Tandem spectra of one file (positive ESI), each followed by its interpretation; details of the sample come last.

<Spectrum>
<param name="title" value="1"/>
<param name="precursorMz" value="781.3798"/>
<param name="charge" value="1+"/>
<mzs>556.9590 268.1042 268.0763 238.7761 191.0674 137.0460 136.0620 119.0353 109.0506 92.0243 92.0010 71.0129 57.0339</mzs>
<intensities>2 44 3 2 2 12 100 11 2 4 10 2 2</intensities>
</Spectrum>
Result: Fragments with one fitting formula: 137.0460 C5H5N4O+, 136.0620 C5H6N5+, 119.0353 C5H3N4+. Often a marker: 136.0620 (protonated adenine); isomers are possible. No formula scored well. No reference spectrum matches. It comes off at 4.3 min. Energy setting: 53.

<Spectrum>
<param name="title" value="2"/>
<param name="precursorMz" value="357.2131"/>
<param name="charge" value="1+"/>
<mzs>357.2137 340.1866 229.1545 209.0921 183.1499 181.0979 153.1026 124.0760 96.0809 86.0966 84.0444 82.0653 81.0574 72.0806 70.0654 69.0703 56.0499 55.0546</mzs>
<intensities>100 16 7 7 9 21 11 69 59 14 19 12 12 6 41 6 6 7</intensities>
<assignment>"C16H29N4O5+ (precursor)" "C16H26N3O5+" "C11H21N2O3+" "C10H13N2O3+" "C10H19N2O+" "C9H13N2O2+" "C8H13N2O+" "C7H10NO+" "C6H10N+" "C5H12N+" "C4H6NO+" "C5H8N+" "" "C4H10N+" "C4H8N+" "C5H9+" "C3H6N+" "C4H7+"</assignment>
</Spectrum>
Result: Tentative composition C16H29N4O5+. The call may need more than this one scan. Estimated probability 0.75. It comes off at 5.7 min. Energy setting: 53.

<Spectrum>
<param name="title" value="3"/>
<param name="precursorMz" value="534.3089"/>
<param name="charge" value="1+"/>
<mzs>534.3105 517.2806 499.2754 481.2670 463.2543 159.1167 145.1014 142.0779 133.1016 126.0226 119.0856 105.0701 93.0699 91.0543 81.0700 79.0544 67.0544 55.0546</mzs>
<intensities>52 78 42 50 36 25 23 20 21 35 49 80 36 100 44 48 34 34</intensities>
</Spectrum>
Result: Fragments with one fitting formula: 159.1167 C12H15+, 145.1014 C11H13+, 133.1016 C10H13+, 119.0856 C9H11+, 105.0701 C8H9+, 93.0699 C7H9+, 91.0543 C7H7+, 81.0700 C6H9+, 79.0544 C6H7+, 67.0544 C5H7+, 55.0546 C4H7+. Often a marker: 91.0543 (benzyl or tropylium); isomers are possible. No formula scored well. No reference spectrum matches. It comes off at 4.4 min. Energy setting: 53.

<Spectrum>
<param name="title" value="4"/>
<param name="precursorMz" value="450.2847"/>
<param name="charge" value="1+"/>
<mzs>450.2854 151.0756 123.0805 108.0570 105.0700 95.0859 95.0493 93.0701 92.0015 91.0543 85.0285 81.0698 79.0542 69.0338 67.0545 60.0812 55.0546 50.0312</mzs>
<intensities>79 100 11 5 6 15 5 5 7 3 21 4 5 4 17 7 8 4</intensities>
<assignment>"C25H40NO6+ (precursor)" "C9H11O2+" "C8H11O+" "" "C8H9+" "C7H11+" "C6H7O+" "C7H9+" "" "" "C4H5O2+" "C6H9+" "C6H7+" "" "C5H7+" "C3H10N+" "C4H7+" ""</assignment>
</Spectrum>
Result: Tentative composition C25H40NO6+. Estimated probability 0.66. It comes off at 5.7 min. Energy setting: 53.

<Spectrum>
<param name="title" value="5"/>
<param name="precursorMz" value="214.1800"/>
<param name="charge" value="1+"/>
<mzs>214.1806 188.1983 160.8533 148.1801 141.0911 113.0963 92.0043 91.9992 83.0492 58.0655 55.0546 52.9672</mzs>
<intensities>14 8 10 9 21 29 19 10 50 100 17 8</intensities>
<assignment>"C12H24NO2+ (precursor)" "" "" "" "C8H13O2+" "C7H13O+" "" "" "C5H7O+" "C3H8N+" "C4H7+" ""</assignment>
</Spectrum>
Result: Ion C12H24NO2+, likely [M+H]+ of C12H23NO2; structure open. Estimated probability 0.90. It comes off at 5.0 min. Energy setting: 53.

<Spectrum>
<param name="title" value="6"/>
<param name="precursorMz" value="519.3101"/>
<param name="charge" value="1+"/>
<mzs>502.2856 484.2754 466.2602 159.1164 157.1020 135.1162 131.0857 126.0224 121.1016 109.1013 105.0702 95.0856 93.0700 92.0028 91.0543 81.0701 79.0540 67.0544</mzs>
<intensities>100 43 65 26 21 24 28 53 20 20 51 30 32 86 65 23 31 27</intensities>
<assignment>"" "" "" "C12H15+" "C12H13+" "C10H15+" "C10H11+" "C2H8NO3S+" "C9H13+" "C8H13+" "C8H9+" "C7H11+" "C7H9+" "" "C7H7+" "C6H9+" "C6H7+" "C5H7+"</assignment>
</Spectrum>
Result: Tentative composition C25H47N2O7S+. Estimated probability 0.74. It comes off at 6.1 min. Energy setting: 53.

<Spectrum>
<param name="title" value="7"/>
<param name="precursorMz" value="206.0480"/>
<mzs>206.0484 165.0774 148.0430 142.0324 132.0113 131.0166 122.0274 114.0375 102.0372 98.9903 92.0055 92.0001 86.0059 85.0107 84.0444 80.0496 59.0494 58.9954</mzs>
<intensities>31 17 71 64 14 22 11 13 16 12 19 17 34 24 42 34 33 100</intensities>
<assignment>"C7H12NO4S+ (precursor)" "" "C5H10NO2S+" "C6H8NOS+" "C4H6NO2S+" "C5H7O2S+" "C3H8NO2S+" "C5H8NS+" "C4H8NS+" "C4H3OS+" "" "" "C3H4NS+" "C4H5S+" "C4H6NO+" "C5H6N+" "C3H7O+" "C2H3S+"</assignment>
</Spectrum>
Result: Ion C7H12NO4S+, likely [M+H]+ of C7H11NO4S; structure open. Class: Carboxylic acids and derivatives. Estimated probability 0.89. The spectrum may be mixed. It comes off at 5.7 min. Energy setting: 53.
Candidates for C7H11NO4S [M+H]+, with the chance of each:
  CC(C(=O)O)C1NC(C(=O)O)CS1 (in silico), p=12%
  none of these, p=88%

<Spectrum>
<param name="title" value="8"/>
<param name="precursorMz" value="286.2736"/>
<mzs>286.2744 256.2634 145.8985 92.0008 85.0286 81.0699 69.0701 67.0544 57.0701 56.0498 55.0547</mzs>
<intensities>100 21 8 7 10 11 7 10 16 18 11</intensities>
<assignment>"C17H36NO2+ (precursor)" "C16H34NO+" "" "" "C4H5O2+" "C6H9+" "C5H9+" "C5H7+" "C4H9+" "C3H6N+" "C4H7+"</assignment>
</Spectrum>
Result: Tentative composition C17H36NO2+. Estimated probability 0.71. It comes off at 6.0 min. Energy setting: 53.

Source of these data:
Sample origin: Mus musculus
Instrument: Thermo Q Exactive Orbitrap
Study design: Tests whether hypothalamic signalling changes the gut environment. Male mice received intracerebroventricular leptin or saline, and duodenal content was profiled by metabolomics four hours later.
Run details: time: 4 h after injection; material: duodenum intestinal content; treatment: vehicle (saline); chromatography: HILIC; Merck SeQuant ZIC-HILIC (150 x 2.1 mm, 5 µm); sample source: Intestinal content
Title: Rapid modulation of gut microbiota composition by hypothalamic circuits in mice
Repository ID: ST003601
